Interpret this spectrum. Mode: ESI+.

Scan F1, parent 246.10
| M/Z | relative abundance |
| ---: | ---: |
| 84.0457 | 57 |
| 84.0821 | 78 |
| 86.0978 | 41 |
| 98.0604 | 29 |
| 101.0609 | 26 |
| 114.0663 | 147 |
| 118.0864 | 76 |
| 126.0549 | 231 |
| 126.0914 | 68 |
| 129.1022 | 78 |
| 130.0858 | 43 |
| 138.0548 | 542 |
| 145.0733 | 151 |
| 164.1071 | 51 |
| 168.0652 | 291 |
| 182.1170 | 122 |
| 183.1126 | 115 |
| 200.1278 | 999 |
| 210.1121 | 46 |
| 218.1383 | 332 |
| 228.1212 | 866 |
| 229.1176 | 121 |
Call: Fragments with one fitting formula: 164.1071 C10H14NO+, 138.0548 C7H8NO2+, 129.1022 C6H13N2O+, 126.0914 C7H12NO+, 126.0549 C6H8NO2+, 118.0864 C5H12NO2+, 114.0663 C4H8N3O+. RT = 0.7 min

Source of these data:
Organism: Homo sapiens
Instrument: Q Exactive
Run details: material: feces; method: Q Exactive
Project: AMG SeedGrant
Tags: fecal, American gut, uk gut
